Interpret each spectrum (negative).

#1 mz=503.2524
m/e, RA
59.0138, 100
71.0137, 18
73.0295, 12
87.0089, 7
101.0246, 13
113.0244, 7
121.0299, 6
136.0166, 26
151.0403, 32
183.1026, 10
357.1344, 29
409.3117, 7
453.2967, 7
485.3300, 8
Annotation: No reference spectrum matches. Tentative formulas, best first: C23H40N2O8P- 0.17. Fragments with one fitting formula: 113.0244 C5H5O3-, 101.0246 C4H5O3-, 87.0089 C3H3O3-, 73.0295 C3H5O2-, 71.0137 C3H3O2-, 59.0138 C2H3O2-. CE 27.5.

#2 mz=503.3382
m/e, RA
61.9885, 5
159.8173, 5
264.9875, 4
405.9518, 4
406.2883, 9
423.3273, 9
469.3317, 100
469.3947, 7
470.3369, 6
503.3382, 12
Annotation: The ion is C30H47O6-. CE 27.5.

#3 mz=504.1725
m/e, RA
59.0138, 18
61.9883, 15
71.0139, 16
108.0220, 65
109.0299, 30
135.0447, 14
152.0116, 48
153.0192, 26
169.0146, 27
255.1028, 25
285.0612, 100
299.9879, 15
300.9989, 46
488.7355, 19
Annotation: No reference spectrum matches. Formula: undetermined. Fragments with one fitting formula: 109.0299 C6H5O2-, 71.0139 C3H3O2-, 59.0138 C2H3O2-. CE 27.5.

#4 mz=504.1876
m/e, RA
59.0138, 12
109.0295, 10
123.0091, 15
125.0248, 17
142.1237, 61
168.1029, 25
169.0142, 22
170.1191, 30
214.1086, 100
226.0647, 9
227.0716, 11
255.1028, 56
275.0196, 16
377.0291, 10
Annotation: Ion formula probably C25H30NO10-. CE 27.5.
Peak formulas, by exact mass: 59.0138 C2H3O2- | 109.0295 C6H5O2- | 125.0248 C6H5O3- | 142.1237 C8H16NO- | 168.1029 C9H14NO2- | 169.0142 C7H5O5- | 170.1191 C9H16NO2- | 214.1086 C10H16NO4- | 227.0716 C14H11O3- | 255.1028 C16H15O3- | 275.0196 C13H7O7-

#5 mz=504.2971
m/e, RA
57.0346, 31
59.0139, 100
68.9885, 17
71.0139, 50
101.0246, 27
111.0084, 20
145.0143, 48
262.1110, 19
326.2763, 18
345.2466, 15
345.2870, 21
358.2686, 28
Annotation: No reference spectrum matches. Formula: undetermined. Fragments with one fitting formula: 111.0084 C5H3O3-, 101.0246 C4H5O3-, 71.0139 C3H3O2-, 59.0139 C2H3O2-, 57.0346 C3H5O-. CE 27.5.

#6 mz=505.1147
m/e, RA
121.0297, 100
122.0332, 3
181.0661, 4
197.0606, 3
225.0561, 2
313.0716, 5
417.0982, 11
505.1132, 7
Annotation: Ion formula probably C27H21O10-. CE 27.5.
Peak formulas, by exact mass: 121.0297 C7H5O2- | 313.0716 C17H13O6- | 417.0982 C24H17O7- | 505.1132 C27H21O10- (precursor)

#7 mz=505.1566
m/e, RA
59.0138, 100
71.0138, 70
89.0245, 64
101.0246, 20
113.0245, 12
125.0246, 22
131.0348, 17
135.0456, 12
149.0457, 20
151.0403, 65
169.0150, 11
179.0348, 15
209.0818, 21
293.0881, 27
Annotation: Likely Gaultherin, COC(=O)c1ccccc1OC1OC(COC2OCC(O)C(O)C2O)C(O)C(O)C1O or a close isomer (C19H26O12, [M+CH3COO]-). CE 27.5.
Structure candidates for C19H26O12 [M+CH3COO]-, most likely first: Gaultherin, COC(=O)c1ccccc1OC1OC(COC2OCC(O)C(O)C2O)C(O)C(O)C1O (0.38) | something else (0.62)
Peak formulas, by exact mass: 59.0138 C2H3O2- | 71.0138 C3H3O2- | 89.0245 C3H5O3- | 101.0246 C4H5O3- | 113.0245 C5H5O3- | 125.0246 C6H5O3- | 131.0348 C5H7O4- | 135.0456 C8H7O2- | 149.0457 C5H9O5- | 151.0403 C8H7O3- | 169.0150 C7H5O5- | 179.0348 C9H7O4- | 209.0818 C11H13O4- | 293.0881 C11H17O9-

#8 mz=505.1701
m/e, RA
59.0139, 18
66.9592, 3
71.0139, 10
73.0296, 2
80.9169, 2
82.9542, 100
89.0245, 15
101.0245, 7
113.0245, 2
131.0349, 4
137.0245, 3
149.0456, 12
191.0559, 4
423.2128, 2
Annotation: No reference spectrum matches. Formula: undetermined. Fragments with one fitting formula: 101.0245 C4H5O3-, 89.0245 C3H5O3-, 71.0139 C3H3O2-, 59.0139 C2H3O2-. CE 27.5.

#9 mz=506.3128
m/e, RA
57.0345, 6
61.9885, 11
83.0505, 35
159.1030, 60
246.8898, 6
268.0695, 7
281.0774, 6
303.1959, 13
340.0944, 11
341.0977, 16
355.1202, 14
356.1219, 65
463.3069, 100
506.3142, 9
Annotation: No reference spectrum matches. Formula: undetermined. Losses from the precursor: HNCO to 463.3069. Fragments with one fitting formula: 159.1030 C8H15O3-, 83.0505 C5H7O-, 57.0345 C3H5O-. CE 27.5.

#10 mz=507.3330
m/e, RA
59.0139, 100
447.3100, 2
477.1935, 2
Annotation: Likely formula C29H48O7 ([M-H]-, ion C29H47O7-). CE 27.5.
Peak formulas, by exact mass: 59.0139 C2H3O2-

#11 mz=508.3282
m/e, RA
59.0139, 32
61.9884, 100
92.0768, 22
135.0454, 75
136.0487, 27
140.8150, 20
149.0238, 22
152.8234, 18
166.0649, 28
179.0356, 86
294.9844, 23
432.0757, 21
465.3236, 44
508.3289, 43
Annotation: Ion formula probably C28H46NO7-. CE 27.5.
Peak formulas, by exact mass: 59.0139 C2H3O2- | 135.0454 C8H7O2- | 149.0238 C8H5O3- | 179.0356 C9H7O4- | 465.3236 C27H45O6- | 508.3289 C28H46NO7- (precursor)

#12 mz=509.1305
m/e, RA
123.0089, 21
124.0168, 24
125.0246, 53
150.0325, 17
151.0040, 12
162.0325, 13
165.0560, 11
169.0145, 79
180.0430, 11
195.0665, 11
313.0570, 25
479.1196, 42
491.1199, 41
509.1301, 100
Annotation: Tentatively COc1cc(C2OC3C(OC2CO)OC(COC(=O)c2cc(O)c(O)c(O)c2)C(O)C3O)ccc1O or a related isomer (C23H26O13, [M-H]-). CE 27.5.
Structure candidates for C23H26O13 [M-H]-, most likely first: COc1cc(C2OC3C(OC2CO)OC(COC(=O)c2cc(O)c(O)c(O)c2)C(O)C3O)ccc1O (0.32) | COc1cc(C2OC3C(OC2COC(=O)c2cc(O)c(O)c(O)c2)OC(CO)C(O)C3O)ccc1O (0.06) | something else (0.62)
Peak formulas, by exact mass: 124.0168 C6H4O3-• | 125.0246 C6H5O3- | 150.0325 C8H6O3-• | 162.0325 C9H6O3-• | 165.0560 C9H9O3- | 169.0145 C7H5O5- | 180.0430 C9H8O4-• | 195.0665 C10H11O4- | 313.0570 C13H13O9- | 479.1196 C22H23O12- | 491.1199 C23H23O12- | 509.1301 C23H25O13- (precursor)

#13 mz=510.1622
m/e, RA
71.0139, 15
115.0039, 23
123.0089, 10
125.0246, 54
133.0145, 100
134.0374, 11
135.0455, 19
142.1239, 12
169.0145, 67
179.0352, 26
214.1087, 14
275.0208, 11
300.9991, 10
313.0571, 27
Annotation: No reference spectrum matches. Tentative formulas, best first: C23H28NO12- 0.89; C24H32NO7S2- 0.09. The first would be C23H29NO12 as [M-H]-. If C23H28NO12-: fragment formulas: 313.0571 C13H13O9-, 275.0208 C13H7O7-, 214.1087 C10H16NO4-, 179.0352 C9H7O4-, 169.0145 C7H5O5-, 142.1239 C8H16NO-, 135.0455 C8H7O2-, 133.0145 C4H5O5-, 125.0246 C6H5O3-, 115.0039 C4H3O4-, 71.0139 C3H3O2-. CE 27.5.

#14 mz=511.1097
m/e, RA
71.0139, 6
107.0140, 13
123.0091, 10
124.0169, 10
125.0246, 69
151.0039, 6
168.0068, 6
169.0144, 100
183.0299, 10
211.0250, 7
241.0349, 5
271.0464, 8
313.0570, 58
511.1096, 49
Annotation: Likely formula C22H24O14 ([M-H]-, ion C22H23O14-). Likely class: Tannins. CE 27.5.
Structure candidates for C22H24O14 [M-H]-, most likely first: COc1cc(C(=O)O)cc(OC)c1OC1OC(COC(=O)c2cc(O)c(O)c(O)c2)C(O)C(O)C1O (in silico) (0.07) | COc1cc(C(=O)OC2OC(COC(=O)c3cc(O)c(O)c(O)c3)C(O)C(O)C2O)cc(OC)c1O (in silico) (0.05) | something else (0.88)
Peak formulas, by exact mass: 71.0139 C3H3O2- | 124.0169 C6H4O3-• | 125.0246 C6H5O3- | 169.0144 C7H5O5- | 183.0299 C8H7O5- | 211.0250 C9H7O6- | 241.0349 C10H9O7- | 271.0464 C11H11O8- | 313.0570 C13H13O9- | 511.1096 C22H23O14- (precursor)

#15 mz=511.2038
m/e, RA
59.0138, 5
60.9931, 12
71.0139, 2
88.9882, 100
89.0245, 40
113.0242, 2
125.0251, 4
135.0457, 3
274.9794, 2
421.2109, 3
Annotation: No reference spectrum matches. Tentative formulas, best first: C22H31N4O10- 0.14. Fragments with one fitting formula: 89.0245 C3H5O3-, 59.0138 C2H3O2-. Often a marker: 89.0245 (lactate); isomers are possible. CE 27.5.

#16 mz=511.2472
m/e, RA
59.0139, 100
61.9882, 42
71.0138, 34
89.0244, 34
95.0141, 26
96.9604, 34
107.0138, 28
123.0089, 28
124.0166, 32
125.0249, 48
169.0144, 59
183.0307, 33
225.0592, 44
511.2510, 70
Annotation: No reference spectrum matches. Tentative formulas, best first: C25H39N2O7S- 0.17. Fragments with one fitting formula: 125.0249 C6H5O3-, 95.0141 C5H3O2-, 89.0244 C3H5O3-, 71.0138 C3H3O2-, 59.0139 C2H3O2-. Often a marker: 89.0244 (lactate); isomers are possible. CE 27.5.

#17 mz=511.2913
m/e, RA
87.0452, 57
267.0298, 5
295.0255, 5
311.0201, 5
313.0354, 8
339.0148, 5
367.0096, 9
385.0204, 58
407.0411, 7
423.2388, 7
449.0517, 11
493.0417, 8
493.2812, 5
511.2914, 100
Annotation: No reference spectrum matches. Formula: undetermined. Fragments with one fitting formula: 87.0452 C4H7O2-. CE 27.5.

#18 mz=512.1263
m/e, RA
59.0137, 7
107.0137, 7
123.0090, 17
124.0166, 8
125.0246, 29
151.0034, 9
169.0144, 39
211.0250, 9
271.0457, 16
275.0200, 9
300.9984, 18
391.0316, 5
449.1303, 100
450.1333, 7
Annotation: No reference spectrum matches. Formula: undetermined. Fragments with one fitting formula: 125.0246 C6H5O3-, 59.0137 C2H3O2-. CE 27.5.

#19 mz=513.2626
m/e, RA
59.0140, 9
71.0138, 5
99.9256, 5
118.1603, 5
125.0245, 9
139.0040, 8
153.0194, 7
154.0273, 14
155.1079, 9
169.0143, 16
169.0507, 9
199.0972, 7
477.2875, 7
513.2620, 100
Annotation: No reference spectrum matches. Tentative formulas, best first: C33H37O5- 0.10. Losses from the precursor: HCl to 477.2875. Fragments with one fitting formula: 155.1079 C9H15O2-, 125.0245 C6H5O3-, 71.0138 C3H3O2-, 59.0140 C2H3O2-. CE 27.5.

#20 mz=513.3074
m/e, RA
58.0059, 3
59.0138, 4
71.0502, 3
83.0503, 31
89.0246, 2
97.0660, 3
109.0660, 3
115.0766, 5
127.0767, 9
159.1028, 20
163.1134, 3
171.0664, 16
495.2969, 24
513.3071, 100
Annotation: Likely formula C27H46O9 ([M-H]-, ion C27H45O9-). CE 27.5.
Peak formulas, by exact mass: 59.0138 C2H3O2- | 71.0502 C4H7O- | 83.0503 C5H7O- | 89.0246 C3H5O3- | 97.0660 C6H9O- | 109.0660 C7H9O- | 115.0766 C6H11O2- | 127.0767 C7H11O2- | 159.1028 C8H15O3- | 163.1134 C11H15O- | 171.0664 C8H11O4- | 495.2969 C27H43O8- | 513.3071 C27H45O9- (precursor)

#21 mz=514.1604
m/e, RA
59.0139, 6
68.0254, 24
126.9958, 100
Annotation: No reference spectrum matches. Formula: undetermined. Fragments with one fitting formula: 68.0254 C2H2N3-, 59.0139 C2H3O2-. CE 27.5.

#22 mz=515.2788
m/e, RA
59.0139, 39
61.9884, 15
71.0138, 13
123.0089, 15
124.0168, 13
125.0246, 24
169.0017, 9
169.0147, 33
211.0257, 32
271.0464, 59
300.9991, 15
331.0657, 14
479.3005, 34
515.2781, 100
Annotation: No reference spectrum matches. Formula: undetermined. Fragments with one fitting formula: 125.0246 C6H5O3-, 71.0138 C3H3O2-, 59.0139 C2H3O2-. CE 27.5.

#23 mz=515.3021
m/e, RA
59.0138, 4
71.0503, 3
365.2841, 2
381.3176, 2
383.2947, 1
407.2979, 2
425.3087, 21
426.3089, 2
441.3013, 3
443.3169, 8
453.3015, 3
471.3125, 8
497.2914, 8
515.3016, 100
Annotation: The ion is C30H43O7-. CE 27.5.
Peak formulas, by exact mass: 59.0138 C2H3O2- | 71.0503 C4H7O- | 365.2841 C26H37O- | 381.3176 C27H41O- | 383.2947 C26H39O2- | 441.3013 C28H41O4- | 443.3169 C28H43O4- | 453.3015 C29H41O4- | 471.3125 C29H43O5- | 497.2914 C30H41O6- | 515.3016 C30H43O7- (precursor)

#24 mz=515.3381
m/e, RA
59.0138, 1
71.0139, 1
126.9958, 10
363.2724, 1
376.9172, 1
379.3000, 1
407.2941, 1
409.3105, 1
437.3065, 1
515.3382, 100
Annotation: The ion is C31H47O6-. CE 27.5.

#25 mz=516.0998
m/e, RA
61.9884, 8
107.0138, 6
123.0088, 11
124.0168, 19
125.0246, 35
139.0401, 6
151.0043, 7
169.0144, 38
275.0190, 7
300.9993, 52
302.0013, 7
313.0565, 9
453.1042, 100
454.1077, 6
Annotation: Ion formula probably C20H22NO15-. CE 27.5.

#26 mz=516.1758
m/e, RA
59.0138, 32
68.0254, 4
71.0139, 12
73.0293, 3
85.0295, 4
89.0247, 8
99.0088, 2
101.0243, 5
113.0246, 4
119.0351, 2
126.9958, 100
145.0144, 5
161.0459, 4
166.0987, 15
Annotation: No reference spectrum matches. Formula: undetermined. Fragments with one fitting formula: 166.0987 C8H12N3O-, 101.0243 C4H5O3-, 89.0247 C3H5O3-, 71.0139 C3H3O2-, 59.0138 C2H3O2-. CE 27.5.

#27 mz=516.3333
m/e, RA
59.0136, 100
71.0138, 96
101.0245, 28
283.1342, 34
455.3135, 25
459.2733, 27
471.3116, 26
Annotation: Ion formula probably C30H46NO6-. CE 27.5.
Peak formulas, by exact mass: 59.0136 C2H3O2- | 71.0138 C3H3O2- | 101.0245 C4H5O3- | 283.1342 C18H19O3- | 471.3116 C29H43O5-

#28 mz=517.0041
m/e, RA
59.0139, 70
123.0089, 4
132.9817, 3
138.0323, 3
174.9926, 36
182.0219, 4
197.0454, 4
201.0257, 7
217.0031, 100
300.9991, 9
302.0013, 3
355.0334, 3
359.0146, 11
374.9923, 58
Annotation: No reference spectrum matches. Tentative formulas, best first: C17H13N2O15S- 0.14. Fragments with one fitting formula: 59.0139 C2H3O2-. CE 27.5.

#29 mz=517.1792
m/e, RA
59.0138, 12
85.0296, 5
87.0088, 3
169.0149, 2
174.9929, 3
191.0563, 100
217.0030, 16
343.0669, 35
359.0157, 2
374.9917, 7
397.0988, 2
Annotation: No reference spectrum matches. Formula: undetermined. Fragments with one fitting formula: 85.0296 C4H5O2-, 59.0138 C2H3O2-. CE 27.5.

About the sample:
Species named by the depositors: Stachyurus yunnanensis
MS platform: Q Exactive
Project: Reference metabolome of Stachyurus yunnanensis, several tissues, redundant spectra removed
